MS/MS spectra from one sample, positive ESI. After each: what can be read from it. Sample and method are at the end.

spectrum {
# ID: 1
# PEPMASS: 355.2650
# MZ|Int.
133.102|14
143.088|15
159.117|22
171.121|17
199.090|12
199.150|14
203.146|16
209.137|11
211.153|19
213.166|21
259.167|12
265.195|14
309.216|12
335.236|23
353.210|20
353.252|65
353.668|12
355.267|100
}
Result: Tentative composition C24H35O2+. It comes off at 4.5 min.

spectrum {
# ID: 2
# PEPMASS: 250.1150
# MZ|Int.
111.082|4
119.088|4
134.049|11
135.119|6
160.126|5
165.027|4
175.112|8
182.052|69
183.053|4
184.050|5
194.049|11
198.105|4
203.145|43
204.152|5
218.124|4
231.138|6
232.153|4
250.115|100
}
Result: [M+H]+ of C11H15N5S; best candidate, uncertain: N-(3-methylbut-2-enyl)-2-methylsulfanyl-7H-purin-6-amine, CSc1nc(NCC=C(C)C)c2[nH]cnc2n1. Estimated probability 0.56. It comes off at 4.5 min.
Chance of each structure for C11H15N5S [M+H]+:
0.56 N-(3-methylbut-2-enyl)-2-methylsulfanyl-7H-purin-6-amine, CSc1nc(NCC=C(C)C)c2[nH]cnc2n1
0.44 none of these
Annotated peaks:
250.115: C11H16N5S+ precursor
194.049: C7H8N5S+ loss of C4H8
182.052: C6H8N5S+ loss of C5H8
134.049: C5H4N5+

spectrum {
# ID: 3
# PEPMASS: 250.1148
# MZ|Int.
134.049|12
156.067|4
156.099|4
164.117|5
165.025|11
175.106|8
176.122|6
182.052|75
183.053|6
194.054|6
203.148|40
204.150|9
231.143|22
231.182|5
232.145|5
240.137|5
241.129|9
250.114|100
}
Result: [M+H]+ of C11H15N5S; best candidate, uncertain: N-(3-methylbut-2-enyl)-2-methylsulfanyl-7H-purin-6-amine, CSc1nc(NCC=C(C)C)c2[nH]cnc2n1. Estimated probability 0.56. It comes off at 4.5 min.
Chance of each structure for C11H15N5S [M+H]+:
0.56 N-(3-methylbut-2-enyl)-2-methylsulfanyl-7H-purin-6-amine, CSc1nc(NCC=C(C)C)c2[nH]cnc2n1
0.44 none of these
Annotated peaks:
250.114: C11H16N5S+ precursor
182.052: C6H8N5S+ loss of C5H8
165.025: C6H5N4S+ loss of C5H11N

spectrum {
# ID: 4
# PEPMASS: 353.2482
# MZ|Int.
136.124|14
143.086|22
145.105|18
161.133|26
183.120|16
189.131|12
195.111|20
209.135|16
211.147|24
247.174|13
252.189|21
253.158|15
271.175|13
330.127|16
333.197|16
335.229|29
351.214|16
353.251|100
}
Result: Tentative composition C24H33O2+. A better scan would help confirm this. It comes off at 4.5 min.

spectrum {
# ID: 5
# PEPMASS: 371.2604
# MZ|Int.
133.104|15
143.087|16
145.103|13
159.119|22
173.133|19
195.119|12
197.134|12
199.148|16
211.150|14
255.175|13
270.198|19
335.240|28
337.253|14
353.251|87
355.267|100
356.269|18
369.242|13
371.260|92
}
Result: Composition C24H35O3+; not identified further. Estimated probability 0.98. It comes off at 4.5 min.
Annotated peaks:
371.260: C24H35O3+ precursor
353.251: C24H33O2+ loss of H2O
335.240: C24H31O+ loss of 2 H2O
255.175: C18H23O+
211.150: C16H19+
199.148: C15H19+
197.134: C15H17+
195.119: C15H15+
173.133: C13H17+
159.119: C12H15+
145.103: C11H13+
143.087: C11H11+

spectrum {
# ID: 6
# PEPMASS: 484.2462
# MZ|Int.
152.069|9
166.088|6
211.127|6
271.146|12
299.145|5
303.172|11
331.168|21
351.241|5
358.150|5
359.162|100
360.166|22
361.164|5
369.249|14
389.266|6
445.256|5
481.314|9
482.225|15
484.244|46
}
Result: Tentative composition C26H34N3O6+. A better scan would help confirm this. Estimated probability 0.76. It comes off at 4.6 min.
Annotated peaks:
484.244: C26H34N3O6+ precursor
369.249: C24H33O3+
361.164: C20H25O6+
359.162: C19H23N2O5+
358.150: C23H20NO3+
303.172: C17H23N2O3+
299.145: C17H19N2O3+
271.146: C16H19N2O2+
166.088: C9H12NO2+

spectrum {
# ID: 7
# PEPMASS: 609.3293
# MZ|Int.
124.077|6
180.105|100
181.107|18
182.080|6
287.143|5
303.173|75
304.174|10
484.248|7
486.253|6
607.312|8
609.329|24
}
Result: Ion C33H45N4O7+, likely [M+H]+ of C33H44N4O7; structure open. Estimated probability 0.84. It comes off at 4.6 min.
Chance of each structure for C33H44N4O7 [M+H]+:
0.30 CCC1=C(C)C(Cc2[nH]c(Cc3[nH]c(CC4NC(=O)C(C)=C4CCO)c(C)c3CCC(=O)O)c(CCC(=O)O)c2C)NC1=O
0.04 CC=C1C(=O)NC(Cc2[nH]c(Cc3[nH]c(=CC4NC(=O)C(C)C4CC)c(=CO)c3CCC(=O)O)c(CCC(=O)O)c2C)C1C
0.04 CCC1C(=O)NC(Cc2[nH]c(Cc3[nH]c(C=C4NC(=O)C(C)C4CC)c(C)c3CCC(=O)O)c(CCC(=O)O)c2C)C1=CO
0.62 none of these
Annotated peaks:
609.329: C33H45N4O7+ precursor
486.253: C27H36NO7+
303.173: C17H23N2O3+
180.105: C10H14NO2+
124.077: C7H10NO+

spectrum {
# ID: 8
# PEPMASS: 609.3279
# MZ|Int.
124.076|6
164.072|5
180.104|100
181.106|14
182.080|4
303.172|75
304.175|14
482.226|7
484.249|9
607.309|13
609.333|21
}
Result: Ion C33H45N4O7+, likely [M+H]+ of C33H44N4O7; structure open. Estimated probability 0.84. It comes off at 4.6 min.
Chance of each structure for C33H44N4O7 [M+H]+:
0.30 CCC1=C(C)C(Cc2[nH]c(Cc3[nH]c(CC4NC(=O)C(C)=C4CCO)c(C)c3CCC(=O)O)c(CCC(=O)O)c2C)NC1=O
0.04 CC=C1C(=O)NC(Cc2[nH]c(Cc3[nH]c(=CC4NC(=O)C(C)C4CC)c(=CO)c3CCC(=O)O)c(CCC(=O)O)c2C)C1C
0.04 CCC1C(=O)NC(Cc2[nH]c(Cc3[nH]c(C=C4NC(=O)C(C)C4CC)c(C)c3CCC(=O)O)c(CCC(=O)O)c2C)C1=CO
0.62 none of these
Annotated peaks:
609.333: C33H45N4O7+ precursor
482.226: C27H32NO7+
180.104: C10H14NO2+
164.072: C9H10NO2+
124.076: C7H10NO+

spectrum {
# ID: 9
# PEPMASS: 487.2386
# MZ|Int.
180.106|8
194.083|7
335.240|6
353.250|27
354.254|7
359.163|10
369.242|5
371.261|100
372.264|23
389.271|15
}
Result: Ion C24H39O8S+, likely [M+H]+ of C24H38O8S; structure open. Class: Steroids and steroid derivatives. Estimated probability 0.76. It comes off at 4.6 min.
Chance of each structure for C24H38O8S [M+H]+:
0.32 CC(CCC(=O)O)C1CCC2C3C(OS(=O)(=O)O)CC4CC(=O)CCC4(C)C3CC(O)C12C
0.04 CC(CCC(=O)O)C1CCC2C3C(O)CC4CC(=O)CCC4(C)C3CC(OS(=O)(=O)O)C12C (in silico)
0.03 CC(CCC(=O)O)C1CCC2C3C(O)C=C4CC(OS(=O)(=O)O)CCC4(C)C3CC(O)C12C (in silico)
0.61 none of these
Annotated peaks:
389.271: C24H37O4+ loss of H2O4S
371.261: C21H39O3S+
353.250: C21H37O2S+
335.240: C21H35OS+

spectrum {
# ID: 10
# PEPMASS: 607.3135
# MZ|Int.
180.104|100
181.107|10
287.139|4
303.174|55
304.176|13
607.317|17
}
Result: Ion C33H43N4O7+, likely [M+H]+ of C33H42N4O7; structure open. Estimated probability 0.87. It comes off at 4.6 min.
Annotated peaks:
607.317: C33H43N4O7+ precursor
180.104: C10H14NO2+

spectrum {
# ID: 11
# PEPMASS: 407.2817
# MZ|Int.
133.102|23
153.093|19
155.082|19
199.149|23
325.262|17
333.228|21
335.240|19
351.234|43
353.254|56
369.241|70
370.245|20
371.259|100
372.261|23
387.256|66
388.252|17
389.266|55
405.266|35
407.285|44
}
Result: Ion C24H39O5+, likely [M+H]+ of C24H38O5; structure open. It comes off at 4.7 min.

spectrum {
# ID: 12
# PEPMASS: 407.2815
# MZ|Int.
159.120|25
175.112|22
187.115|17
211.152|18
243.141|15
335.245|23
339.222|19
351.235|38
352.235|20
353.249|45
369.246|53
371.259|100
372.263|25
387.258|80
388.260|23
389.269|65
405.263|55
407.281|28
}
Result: Ion C24H39O5+, likely [M+H]+ of C24H38O5; structure open. It comes off at 4.7 min.

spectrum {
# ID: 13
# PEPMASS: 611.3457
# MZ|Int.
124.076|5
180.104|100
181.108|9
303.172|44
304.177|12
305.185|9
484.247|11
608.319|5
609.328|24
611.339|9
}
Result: Ion C33H47N4O7+, likely [M+H]+ of C33H46N4O7; structure open. Estimated probability 0.83. It comes off at 4.7 min.
Annotated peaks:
305.185: C12H25N4O5+
180.104: C10H14NO2+
124.076: C7H10NO+

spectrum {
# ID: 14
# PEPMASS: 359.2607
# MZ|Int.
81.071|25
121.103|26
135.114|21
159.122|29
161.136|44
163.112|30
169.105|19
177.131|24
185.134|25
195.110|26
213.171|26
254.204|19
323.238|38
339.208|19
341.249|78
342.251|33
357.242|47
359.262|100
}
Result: Tentative composition C23H35O3+. It comes off at 4.7 min.

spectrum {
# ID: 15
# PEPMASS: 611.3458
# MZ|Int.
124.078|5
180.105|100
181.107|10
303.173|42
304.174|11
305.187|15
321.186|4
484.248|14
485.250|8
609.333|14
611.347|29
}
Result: Ion C33H47N4O7+, likely [M+H]+ of C33H46N4O7; structure open. Class: Tetrapyrroles and derivatives. Estimated probability 0.81. It comes off at 4.8 min.
Annotated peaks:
611.347: C33H47N4O7+ precursor
485.250: C30H33N2O4+
303.173: C17H23N2O3+
180.105: C10H14NO2+
124.078: C7H10NO+

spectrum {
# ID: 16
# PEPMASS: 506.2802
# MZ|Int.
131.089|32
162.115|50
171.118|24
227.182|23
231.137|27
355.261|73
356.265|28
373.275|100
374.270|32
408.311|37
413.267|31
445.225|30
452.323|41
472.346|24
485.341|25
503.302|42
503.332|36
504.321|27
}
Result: Composition C24H44NO8S+; not identified further. A better scan would help confirm this. Estimated probability 0.91. It comes off at 4.9 min.
Annotated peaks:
445.225: C22H37O7S+ loss of C2H7NO
374.270: C23H36NO3+
171.118: C13H15+
162.115: C7H16NO3+
131.089: C7H15S+

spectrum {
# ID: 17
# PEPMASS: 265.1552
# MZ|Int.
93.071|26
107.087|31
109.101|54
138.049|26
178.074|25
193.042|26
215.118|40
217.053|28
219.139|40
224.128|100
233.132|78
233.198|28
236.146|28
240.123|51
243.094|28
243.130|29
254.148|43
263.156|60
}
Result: Neutral losses: CH4O to 233.132. Fragments with one fitting formula: 107.087 C8H11+, 93.071 C7H9+. No formula scored well. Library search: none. It comes off at 5.0 min.

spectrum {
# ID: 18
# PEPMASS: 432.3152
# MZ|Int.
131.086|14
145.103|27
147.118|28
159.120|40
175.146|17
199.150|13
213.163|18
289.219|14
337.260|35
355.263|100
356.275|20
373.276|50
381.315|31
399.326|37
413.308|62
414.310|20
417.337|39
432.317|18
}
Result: Tentative composition C26H42NO4+. A better scan would help confirm this. Estimated probability 0.80. It comes off at 5.0 min.
Annotated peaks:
432.317: C26H42NO4+ precursor
373.276: C24H37O3+ loss of C2H5NO
355.263: C24H35O2+ loss of C2H7NO2
289.219: C19H29O2+
213.163: C16H21+
199.150: C15H19+
159.120: C12H15+
147.118: C11H15+
145.103: C11H13+
131.086: C10H11+

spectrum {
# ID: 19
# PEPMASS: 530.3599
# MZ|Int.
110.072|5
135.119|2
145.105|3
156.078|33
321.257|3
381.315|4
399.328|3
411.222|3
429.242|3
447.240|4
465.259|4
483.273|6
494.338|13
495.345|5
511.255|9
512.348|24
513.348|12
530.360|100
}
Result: Ion C30H48N3O5+, likely [M+H]+ of C30H47N3O5; structure open. Estimated probability 0.83. It comes off at 5.0 min.
Chance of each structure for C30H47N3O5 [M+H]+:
0.18 His-CDCA, CC(CCC(=O)NC(Cc1cnc[nH]1)C(=O)O)C1CCC2C3C(O)CC4CC(O)CCC4(C)C3CCC12C
0.08 His-DCA, CC(CCC(=O)NC(Cc1cnc[nH]1)C(=O)O)C1CCC2C3CCC4CC(O)CCC4(C)C3CC(O)C12C
0.74 none of these
Annotated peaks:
530.360: C30H48N3O5+ precursor
512.348: C30H46N3O4+ loss of H2O
494.338: C30H44N3O3+ loss of 2 H2O
429.242: C24H33N2O5+
156.078: C6H10N3O2+
135.119: C10H15+
110.072: C5H8N3+

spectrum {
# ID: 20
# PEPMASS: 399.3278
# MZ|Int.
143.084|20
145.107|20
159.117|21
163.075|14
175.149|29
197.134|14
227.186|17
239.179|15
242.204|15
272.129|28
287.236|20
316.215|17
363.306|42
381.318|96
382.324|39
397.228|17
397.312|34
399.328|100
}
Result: Tentative composition C27H43O2+. Class: Steroids and steroid derivatives. Estimated probability 0.86. It comes off at 5.0 min.
Chance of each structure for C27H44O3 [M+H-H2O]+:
0.25 Calcitriol, C=C1C(=CC=C2CCCC3(C)C2CCC3C(C)CCCC(C)(C)O)CC(O)CC1O
0.12 Secalciferol, C=C1CCC(O)CC1=CC=C1CCCC2(C)C1CCC2C(C)CCC(O)C(C)(C)O
0.07 epoxy-7alpha-hydroxycholesterol, CC(CCC1OC1(C)C)C1CCC2C3C(O)C=C4CC(O)CCC4(C)C3CCC12C
0.03 Tacalcitol, C=C1C(=CC=C2CCCC3(C)C2CCC3C(C)CCC(O)C(C)C)CC(O)CC1O
0.53 none of these
Annotated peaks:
399.328: C27H43O2+ precursor
381.318: C27H41O+ loss of H2O
363.306: C27H39+ loss of 2 H2O
287.236: C20H31O+
239.179: C18H23+
197.134: C15H17+
175.149: C13H19+
163.075: C10H11O2+
159.117: C12H15+

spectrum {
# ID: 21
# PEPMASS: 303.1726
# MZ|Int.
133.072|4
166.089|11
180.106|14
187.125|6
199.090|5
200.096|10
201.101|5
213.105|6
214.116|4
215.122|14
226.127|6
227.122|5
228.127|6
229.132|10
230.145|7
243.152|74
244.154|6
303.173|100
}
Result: Tentative composition C17H23N2O3+. Estimated probability 0.57. It comes off at 5.0 min.
Chance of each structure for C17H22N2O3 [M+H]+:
0.09 CCC1=C(C)C(=O)NC1=Cc1[nH]c(C)c(CCC(=O)O)c1C
0.03 CCC1=C(C)C(=O)NC1=Cc1[nH]c(C)c(CC(=O)OC)c1C
0.88 none of these
Annotated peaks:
303.173: C17H23N2O3+ precursor
243.152: C15H19N2O+ loss of C2H4O2
227.122: C14H15N2O+ loss of C3H8O2
226.127: C15H16NO+ loss of C2H7NO2
215.122: C13H15N2O+ loss of C4H8O2
213.105: C13H13N2O+ loss of C4H10O2
199.090: C12H11N2O+
187.125: C12H15N2+
166.089: C9H12NO2+

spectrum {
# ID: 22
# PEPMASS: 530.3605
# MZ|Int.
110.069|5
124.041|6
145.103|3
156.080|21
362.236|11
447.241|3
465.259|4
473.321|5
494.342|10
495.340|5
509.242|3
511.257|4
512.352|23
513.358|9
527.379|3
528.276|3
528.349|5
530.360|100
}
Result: Tentatively His-CDCA, CC(CCC(=O)NC(Cc1cnc[nH]1)C(=O)O)C1CCC2C3C(O)CC4CC(O)CCC4(C)C3CCC12C or a related isomer (C30H47N3O5, [M+H]+). Class: Steroids and steroid derivatives. Estimated probability 0.58. It comes off at 5.0 min.
Chance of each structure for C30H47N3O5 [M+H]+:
0.22 His-CDCA, CC(CCC(=O)NC(Cc1cnc[nH]1)C(=O)O)C1CCC2C3C(O)CC4CC(O)CCC4(C)C3CCC12C
0.78 none of these
Annotated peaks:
530.360: C30H48N3O5+ precursor
512.352: C30H46N3O4+ loss of H2O
494.342: C30H44N3O3+ loss of 2 H2O
362.236: C21H32NO4+
145.103: C11H13+
124.041: C6H6NO2+

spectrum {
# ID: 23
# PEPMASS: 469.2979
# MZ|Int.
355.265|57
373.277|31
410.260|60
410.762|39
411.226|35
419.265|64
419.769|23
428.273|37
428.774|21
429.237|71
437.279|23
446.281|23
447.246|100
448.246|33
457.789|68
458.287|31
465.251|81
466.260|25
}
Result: Tentative composition C27H42NaO5+. Another ion of the same compound would help confirm this. Much of the strong signal is not assigned to this ion. It comes off at 5.1 min.

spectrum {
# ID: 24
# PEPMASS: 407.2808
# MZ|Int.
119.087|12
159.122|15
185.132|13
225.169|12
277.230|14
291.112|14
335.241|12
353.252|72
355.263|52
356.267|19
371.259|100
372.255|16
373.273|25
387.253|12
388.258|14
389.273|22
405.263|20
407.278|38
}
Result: Composition C24H39O5+; not identified further. It comes off at 5.1 min.

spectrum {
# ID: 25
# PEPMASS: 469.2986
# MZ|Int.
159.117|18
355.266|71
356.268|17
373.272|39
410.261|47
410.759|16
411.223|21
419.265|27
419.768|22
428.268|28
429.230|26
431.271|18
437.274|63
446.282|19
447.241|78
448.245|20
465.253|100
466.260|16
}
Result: Tentative composition C29H41O5+. Possibly formed in the source. Much of the strong signal is not assigned to this ion. It comes off at 5.1 min.

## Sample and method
Source: Mus musculus
Mass spectrometer: maXis
Preparation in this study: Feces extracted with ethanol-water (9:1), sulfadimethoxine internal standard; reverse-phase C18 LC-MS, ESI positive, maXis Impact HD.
Antibiotics: none
Strain: C57Bl/6
Material: feces
Time: 11 months
Extract: ethanol-water (9:1)
Treatment: high-fat diet
Health: NASH, HCC, CD8KO
Genotype: Cd8a knockout
Method: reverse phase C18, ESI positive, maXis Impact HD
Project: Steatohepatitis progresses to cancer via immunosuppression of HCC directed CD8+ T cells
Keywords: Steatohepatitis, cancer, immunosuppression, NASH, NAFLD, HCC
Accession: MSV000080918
